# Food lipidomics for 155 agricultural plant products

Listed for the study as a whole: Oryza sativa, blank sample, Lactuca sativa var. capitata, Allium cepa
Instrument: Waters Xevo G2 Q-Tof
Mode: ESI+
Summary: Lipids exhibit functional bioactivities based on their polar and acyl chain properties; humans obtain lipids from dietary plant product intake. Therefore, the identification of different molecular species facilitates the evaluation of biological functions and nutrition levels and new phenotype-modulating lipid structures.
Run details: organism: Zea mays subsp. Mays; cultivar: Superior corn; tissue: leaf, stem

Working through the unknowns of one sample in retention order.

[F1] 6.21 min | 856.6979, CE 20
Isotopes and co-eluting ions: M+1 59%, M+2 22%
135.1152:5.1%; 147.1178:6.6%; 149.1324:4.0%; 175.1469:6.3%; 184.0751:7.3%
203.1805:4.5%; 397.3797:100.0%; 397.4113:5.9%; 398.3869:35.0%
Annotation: The ion is C53H94NO7+. This scan alone may not settle the call.

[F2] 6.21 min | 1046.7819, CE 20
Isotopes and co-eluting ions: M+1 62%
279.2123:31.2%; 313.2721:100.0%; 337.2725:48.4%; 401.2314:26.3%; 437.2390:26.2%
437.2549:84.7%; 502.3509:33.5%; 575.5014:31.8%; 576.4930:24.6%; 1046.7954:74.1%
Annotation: No confident formula. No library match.

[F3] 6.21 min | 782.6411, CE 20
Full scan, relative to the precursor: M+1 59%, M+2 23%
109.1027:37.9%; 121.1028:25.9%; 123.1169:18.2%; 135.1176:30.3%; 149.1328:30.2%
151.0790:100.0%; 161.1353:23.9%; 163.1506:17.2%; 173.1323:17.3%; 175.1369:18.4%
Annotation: By mass alone: 173.1323 C13H17+, 149.1328 C11H17+, 135.1176 C10H15+, 123.1169 C9H15+. No confident formula. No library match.

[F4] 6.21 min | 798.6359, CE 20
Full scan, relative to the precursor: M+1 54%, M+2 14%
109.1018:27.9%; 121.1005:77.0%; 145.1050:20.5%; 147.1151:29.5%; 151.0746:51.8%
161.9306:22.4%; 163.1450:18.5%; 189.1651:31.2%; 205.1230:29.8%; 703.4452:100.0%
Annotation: By mass alone: 121.1005 C9H13+, 109.1018 C8H13+. No confident formula. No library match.

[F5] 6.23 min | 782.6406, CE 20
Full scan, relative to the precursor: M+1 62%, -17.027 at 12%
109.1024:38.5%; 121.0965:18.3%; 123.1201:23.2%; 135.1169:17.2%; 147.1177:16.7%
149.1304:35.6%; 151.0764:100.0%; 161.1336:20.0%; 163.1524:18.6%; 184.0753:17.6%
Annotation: By mass alone: 147.1177 C11H15+, 135.1169 C10H15+, 121.0965 C4H13N2O2+. No confident formula. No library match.

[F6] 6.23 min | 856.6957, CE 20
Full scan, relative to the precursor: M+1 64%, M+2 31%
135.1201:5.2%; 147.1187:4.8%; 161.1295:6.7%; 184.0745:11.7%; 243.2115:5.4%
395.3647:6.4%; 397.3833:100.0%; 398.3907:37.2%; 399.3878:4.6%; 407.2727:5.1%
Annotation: Tentatively CCCCCCC=CCC=CCCCCCCCC(=O)OCC1OC(OC2CCC3(C)C(=CCC4C3CCC3(C)C(C(C)CCC(C)C(C)C)CCC43)C2)C(O)C(O)C1O or a related isomer (C53H90O7, [M+NH4]+). Class: Steroids and steroid derivatives. Confidence 0.52.
Ranked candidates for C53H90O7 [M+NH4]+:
27% CCCCCCC=CCC=CCCCCCCC(=O)OCC1OC(OC2CCC3(C)C(=CCC4C3CCC3(C)C(C(C)CCC(CC)C(C)C)CCC43)C2)C(O)C(O)C1O
13% CCCCCC=CCC=CCCCCCCCC(=O)OC1C(O)C(CO)OC(OC2CCC3(C)C(=CCC4C3CCC3(C)C(C(C)CCC(CC)C(C)C)CCC43)C2)C1O
5% CCCCCCC=CCC=CCCCCCCCC(=O)OCC1OC(OC2CCC3(C)C(=CCC4C3CCC3(C)C(C(C)CCC(C)C(C)C)CCC43)C2)C(O)C(O)C1O
55% something else
Assigned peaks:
m/z 407.2727 C31H35+
m/z 398.3907 C29H50+•
m/z 397.3833 C29H49+
m/z 243.2115 C18H27+

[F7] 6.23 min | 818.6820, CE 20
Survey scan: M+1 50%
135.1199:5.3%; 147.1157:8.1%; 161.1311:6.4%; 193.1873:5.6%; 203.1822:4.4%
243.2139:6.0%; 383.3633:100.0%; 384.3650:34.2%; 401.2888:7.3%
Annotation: Ion formula probably C50H92NO7+. This scan alone may not settle the call. Some main peaks are unassigned, so the spectrum may be mixed.

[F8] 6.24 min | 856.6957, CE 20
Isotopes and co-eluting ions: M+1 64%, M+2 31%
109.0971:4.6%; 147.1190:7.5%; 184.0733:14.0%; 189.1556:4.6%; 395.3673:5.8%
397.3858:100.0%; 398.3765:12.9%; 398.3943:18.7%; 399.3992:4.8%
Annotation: The ion is C53H94NO7+. This scan alone may not settle the call.

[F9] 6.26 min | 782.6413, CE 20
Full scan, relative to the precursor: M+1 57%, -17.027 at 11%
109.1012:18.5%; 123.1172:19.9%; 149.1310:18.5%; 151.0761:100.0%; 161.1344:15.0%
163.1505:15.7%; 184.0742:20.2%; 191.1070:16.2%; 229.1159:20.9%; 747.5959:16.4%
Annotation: By mass alone: 151.0761 C9H11O2+, 123.1172 C9H15+, 109.1012 C8H13+. No confident formula. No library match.

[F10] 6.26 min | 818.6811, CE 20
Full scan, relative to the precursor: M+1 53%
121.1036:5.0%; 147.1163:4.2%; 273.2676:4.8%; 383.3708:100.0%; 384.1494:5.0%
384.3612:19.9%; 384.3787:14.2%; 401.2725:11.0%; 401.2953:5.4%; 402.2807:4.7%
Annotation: The ion is C50H92NO7+. This scan alone may not settle the call.

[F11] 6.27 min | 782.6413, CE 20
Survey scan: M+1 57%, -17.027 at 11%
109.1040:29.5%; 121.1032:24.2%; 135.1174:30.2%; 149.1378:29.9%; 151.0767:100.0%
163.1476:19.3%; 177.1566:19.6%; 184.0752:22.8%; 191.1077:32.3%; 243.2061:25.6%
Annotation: By mass alone: 163.1476 C12H19+, 135.1174 C10H15+. No confident formula. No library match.

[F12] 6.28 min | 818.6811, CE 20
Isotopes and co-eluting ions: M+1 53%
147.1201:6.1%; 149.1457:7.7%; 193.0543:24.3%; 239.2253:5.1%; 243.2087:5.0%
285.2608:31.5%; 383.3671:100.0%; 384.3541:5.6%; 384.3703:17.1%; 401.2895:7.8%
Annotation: [M+NH4]+ of C50H88O7; probably CCCCCCCCCCCCCCCC(=O)OCC1OC(OC2CCC3(C)C(=CCC4C3CCC3(C)C(C(C)CCC(C)C(C)C)CCC43)C2)C(O)C(O)C1O or a near isomer. Class: Steroids and steroid derivatives. Confidence 0.75.
Ranked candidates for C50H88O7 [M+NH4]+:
43% CCCCCCCCCCCCCCCC(=O)OCC1OC(OC2CCC3(C)C(=CCC4C3CCC3(C)C(C(C)CCC(C)C(C)C)CCC43)C2)C(O)C(O)C1O
57% something else
Assigned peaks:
m/z 401.2895 C22H41O6+
m/z 383.3671 C28H47+

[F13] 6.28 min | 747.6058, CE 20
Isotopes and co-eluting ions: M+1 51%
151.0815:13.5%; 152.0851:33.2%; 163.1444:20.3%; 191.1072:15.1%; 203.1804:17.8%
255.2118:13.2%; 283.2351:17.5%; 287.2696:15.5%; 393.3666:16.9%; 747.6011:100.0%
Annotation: No confident formula. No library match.

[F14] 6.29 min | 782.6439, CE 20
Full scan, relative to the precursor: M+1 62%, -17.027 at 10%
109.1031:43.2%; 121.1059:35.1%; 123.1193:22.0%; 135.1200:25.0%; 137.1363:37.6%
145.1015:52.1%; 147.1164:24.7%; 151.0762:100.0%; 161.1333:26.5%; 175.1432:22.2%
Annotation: By mass alone: 161.1333 C12H17+, 151.0762 C9H11O2+, 147.1164 C11H15+, 145.1015 C11H13+. No confident formula. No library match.

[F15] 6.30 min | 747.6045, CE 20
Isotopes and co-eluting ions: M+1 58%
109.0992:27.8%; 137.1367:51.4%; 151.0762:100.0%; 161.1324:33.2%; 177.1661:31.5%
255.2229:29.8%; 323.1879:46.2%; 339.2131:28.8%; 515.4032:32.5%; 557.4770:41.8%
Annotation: By mass alone: 161.1324 C12H17+, 151.0762 C9H11O2+. No confident formula. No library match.

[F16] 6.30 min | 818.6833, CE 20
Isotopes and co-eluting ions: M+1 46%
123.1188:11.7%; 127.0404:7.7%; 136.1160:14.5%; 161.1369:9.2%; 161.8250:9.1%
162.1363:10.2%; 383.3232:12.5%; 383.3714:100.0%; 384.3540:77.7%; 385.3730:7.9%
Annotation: The ion is C50H92NO7+. This scan alone may not settle the call. Some main peaks are unassigned, so the spectrum may be mixed.

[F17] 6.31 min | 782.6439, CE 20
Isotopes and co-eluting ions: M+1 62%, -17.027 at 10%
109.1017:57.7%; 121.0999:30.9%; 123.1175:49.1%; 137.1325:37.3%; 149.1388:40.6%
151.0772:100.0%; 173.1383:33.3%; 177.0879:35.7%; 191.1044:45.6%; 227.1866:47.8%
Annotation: By mass alone: 149.1388 C5H17N4O+, 137.1325 C10H17+, 123.1175 C9H15+, 109.1017 C8H13+. No confident formula. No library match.

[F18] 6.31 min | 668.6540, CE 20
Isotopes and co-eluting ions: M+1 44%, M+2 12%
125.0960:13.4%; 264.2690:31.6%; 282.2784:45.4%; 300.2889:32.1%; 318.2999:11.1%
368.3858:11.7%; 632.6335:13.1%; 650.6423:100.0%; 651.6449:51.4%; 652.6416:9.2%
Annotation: Probably Cer 42:0;O3, C42H85NO4, as [M+H]+. Confidence 0.76.
Assigned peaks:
m/z 650.6423 C42H84NO3+ loss of H2O
m/z 632.6335 C42H82NO2+ loss of 2 H2O
m/z 318.2999 C18H40NO3+
m/z 300.2889 C18H38NO2+
m/z 282.2784 C18H36NO+
m/z 264.2690 C18H34N+
m/z 125.0960 C8H13O+

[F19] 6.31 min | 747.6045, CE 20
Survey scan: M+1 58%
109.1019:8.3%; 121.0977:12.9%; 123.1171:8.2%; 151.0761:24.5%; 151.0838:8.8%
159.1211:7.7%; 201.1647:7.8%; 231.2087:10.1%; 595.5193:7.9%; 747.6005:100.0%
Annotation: By mass alone: 151.0761 C9H11O2+, 123.1171 C9H15+, 109.1019 C8H13+. No confident formula. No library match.

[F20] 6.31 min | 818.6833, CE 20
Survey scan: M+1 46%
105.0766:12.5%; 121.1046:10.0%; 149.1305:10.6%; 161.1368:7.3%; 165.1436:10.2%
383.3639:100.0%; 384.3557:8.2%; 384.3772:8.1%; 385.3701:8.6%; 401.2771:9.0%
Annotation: The ion is C50H92NO7+. This scan alone may not settle the call.

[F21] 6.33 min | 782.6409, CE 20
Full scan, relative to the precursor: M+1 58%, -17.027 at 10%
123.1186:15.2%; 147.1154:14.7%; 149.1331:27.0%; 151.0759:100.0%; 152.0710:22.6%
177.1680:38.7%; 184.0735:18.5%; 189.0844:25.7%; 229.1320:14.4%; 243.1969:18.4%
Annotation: By mass alone: 152.0710 C8H10NO2+, 149.1331 C11H17+. No confident formula. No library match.

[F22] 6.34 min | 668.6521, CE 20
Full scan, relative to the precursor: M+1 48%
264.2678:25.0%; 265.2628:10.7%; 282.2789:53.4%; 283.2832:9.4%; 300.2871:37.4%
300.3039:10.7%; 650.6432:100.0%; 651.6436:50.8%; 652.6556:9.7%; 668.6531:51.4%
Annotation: Tentatively the lipid Cer 42:0;O3 (C42H85NO4, [M+H]+). This scan alone may not settle the call. Confidence 0.51.
Assigned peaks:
m/z 668.6531 C42H86NO4+ precursor
m/z 650.6432 C42H84NO3+ loss of H2O
m/z 282.2789 C18H36NO+
m/z 264.2678 C18H34N+

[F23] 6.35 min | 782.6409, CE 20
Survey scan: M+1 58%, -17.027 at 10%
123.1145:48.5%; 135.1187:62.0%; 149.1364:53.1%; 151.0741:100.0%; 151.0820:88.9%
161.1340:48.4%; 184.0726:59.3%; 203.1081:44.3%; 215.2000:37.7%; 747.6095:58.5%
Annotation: Neutral losses: H2O + NH3 to 747.6095. No confident formula. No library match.

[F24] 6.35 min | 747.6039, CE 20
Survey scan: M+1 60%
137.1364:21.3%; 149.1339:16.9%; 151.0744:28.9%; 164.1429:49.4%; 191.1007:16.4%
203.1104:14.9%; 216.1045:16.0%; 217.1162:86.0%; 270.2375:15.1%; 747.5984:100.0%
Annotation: By mass alone: 164.1429 C11H18N+. No confident formula. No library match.

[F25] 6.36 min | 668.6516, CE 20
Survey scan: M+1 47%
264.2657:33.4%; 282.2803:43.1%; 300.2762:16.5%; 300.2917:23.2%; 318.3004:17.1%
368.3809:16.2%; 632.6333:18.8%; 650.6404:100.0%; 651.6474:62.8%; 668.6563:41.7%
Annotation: The ion is C42H86NO4+. This scan alone may not settle the call.

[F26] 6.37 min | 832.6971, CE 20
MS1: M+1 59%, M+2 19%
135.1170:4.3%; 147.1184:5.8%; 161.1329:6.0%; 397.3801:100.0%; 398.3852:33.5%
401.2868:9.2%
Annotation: The ion is C51H94NO7+. This scan alone may not settle the call.

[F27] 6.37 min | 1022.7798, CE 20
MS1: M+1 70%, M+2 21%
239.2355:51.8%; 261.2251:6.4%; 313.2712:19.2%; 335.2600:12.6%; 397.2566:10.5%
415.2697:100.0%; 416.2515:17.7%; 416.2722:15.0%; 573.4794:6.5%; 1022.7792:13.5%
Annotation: Tentatively CCC=CCC=CCC=CCCCCCCCC(=O)OCC(COC1OC(C(=O)O)C(O)C(O)C1OC(=O)CCCCCCCCCCCCCCC)OC(=O)CCCCCCCCCCCCCCC or a related isomer (C59H104O12, [M+NH4]+). Confidence 0.61.
Ranked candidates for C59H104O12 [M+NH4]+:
61% CCC=CCC=CCC=CCCCCCCCC(=O)OCC(COC1OC(C(=O)O)C(O)C(O)C1OC(=O)CCCCCCCCCCCCCCC)OC(=O)CCCCCCCCCCCCCCC
39% something else
Assigned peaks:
m/z 1022.7792 C59H108NO12+ precursor
m/z 416.2515 C17H38NO10+
m/z 415.2697 C22H39O7+
m/z 397.2566 C22H37O6+
m/z 239.2355 C16H31O+

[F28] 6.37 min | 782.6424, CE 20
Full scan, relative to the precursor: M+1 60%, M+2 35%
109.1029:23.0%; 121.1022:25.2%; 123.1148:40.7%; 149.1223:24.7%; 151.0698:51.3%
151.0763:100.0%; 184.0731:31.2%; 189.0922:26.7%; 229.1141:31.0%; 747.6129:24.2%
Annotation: By mass alone: 151.0763 C9H11O2+, 121.1022 C9H13+. No confident formula. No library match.

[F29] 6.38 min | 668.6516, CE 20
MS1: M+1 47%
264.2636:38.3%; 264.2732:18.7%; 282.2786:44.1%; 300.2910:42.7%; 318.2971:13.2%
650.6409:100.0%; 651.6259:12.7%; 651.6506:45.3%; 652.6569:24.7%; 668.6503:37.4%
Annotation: Probably Cer 42:0;O3, C42H85NO4, as [M+H]+. Confidence 0.75.
Assigned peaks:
m/z 668.6503 C42H86NO4+ precursor
m/z 651.6259 C42H83O4+ loss of NH3
m/z 650.6409 C42H84NO3+ loss of H2O
m/z 300.2910 C18H38NO2+
m/z 282.2786 C18H36NO+

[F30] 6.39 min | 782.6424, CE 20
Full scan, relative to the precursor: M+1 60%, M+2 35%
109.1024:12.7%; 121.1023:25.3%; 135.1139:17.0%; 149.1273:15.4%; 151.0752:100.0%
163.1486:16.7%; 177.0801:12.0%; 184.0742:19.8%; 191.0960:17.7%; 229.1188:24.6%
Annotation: By mass alone: 163.1486 C12H19+. No confident formula. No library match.

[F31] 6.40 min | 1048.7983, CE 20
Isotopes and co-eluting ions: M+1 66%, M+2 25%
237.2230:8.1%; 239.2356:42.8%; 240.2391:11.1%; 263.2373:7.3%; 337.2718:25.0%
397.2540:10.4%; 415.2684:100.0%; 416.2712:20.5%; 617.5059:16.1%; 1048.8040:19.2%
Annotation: Tentatively CCCCCC=CCC=CCCCCCCCC(=O)OCC(COC1OC(C(=O)O)C(O)C(O)C1OC(=O)CCCCCCCCCCCCCCC)OC(=O)CCCCCCCC=CCC=CCCCCC or a related isomer (C61H106O12, [M+NH4]+). Confidence 0.63.
Ranked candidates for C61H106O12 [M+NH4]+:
63% CCCCCC=CCC=CCCCCCCCC(=O)OCC(COC1OC(C(=O)O)C(O)C(O)C1OC(=O)CCCCCCCCCCCCCCC)OC(=O)CCCCCCCC=CCC=CCCCCC
37% something else
Assigned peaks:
m/z 1048.8040 C61H110NO12+ precursor
m/z 415.2684 C22H39O7+
m/z 397.2540 C29H33O+
m/z 337.2718 C21H37O3+
m/z 263.2373 C18H31O+
m/z 239.2356 C16H31O+

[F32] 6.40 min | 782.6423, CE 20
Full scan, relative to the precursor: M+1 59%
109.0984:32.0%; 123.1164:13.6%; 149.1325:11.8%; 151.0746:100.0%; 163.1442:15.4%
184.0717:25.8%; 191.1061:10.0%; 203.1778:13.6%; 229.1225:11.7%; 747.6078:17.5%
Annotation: Neutral losses: H2O + NH3 to 747.6078. By mass alone: 163.1442 C7H19N2O2+, 149.1325 C11H17+, 123.1164 C9H15+. No confident formula. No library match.

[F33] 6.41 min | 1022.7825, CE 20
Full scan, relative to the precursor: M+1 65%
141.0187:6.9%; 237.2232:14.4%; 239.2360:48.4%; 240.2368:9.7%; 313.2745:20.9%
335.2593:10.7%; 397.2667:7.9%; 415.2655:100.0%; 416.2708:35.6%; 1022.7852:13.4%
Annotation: Tentatively CCC=CCC=CCC=CCCCCCCCC(=O)OCC(COC1OC(C(=O)O)C(O)C(O)C1OC(=O)CCCCCCCCCCCCCCC)OC(=O)CCCCCCCCCCCCCCC or a related isomer (C59H104O12, [M+NH4]+). Class: Organooxygen compounds. Confidence 0.61.
Ranked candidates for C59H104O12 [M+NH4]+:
61% CCC=CCC=CCC=CCCCCCCCC(=O)OCC(COC1OC(C(=O)O)C(O)C(O)C1OC(=O)CCCCCCCCCCCCCCC)OC(=O)CCCCCCCCCCCCCCC
39% something else
Assigned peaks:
m/z 1022.7852 C59H108NO12+ precursor
m/z 415.2655 C29H35O2+
m/z 335.2593 C21H35O3+
m/z 313.2745 C19H37O3+
m/z 239.2360 C16H31O+
m/z 141.0187 C6H5O4+

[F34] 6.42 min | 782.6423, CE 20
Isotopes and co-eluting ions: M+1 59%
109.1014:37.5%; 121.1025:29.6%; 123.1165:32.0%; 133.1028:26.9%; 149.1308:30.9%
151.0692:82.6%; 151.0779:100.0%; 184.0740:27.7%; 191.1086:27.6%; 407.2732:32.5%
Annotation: By mass alone: 123.1165 C9H15+, 109.1014 C8H13+. No confident formula. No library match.
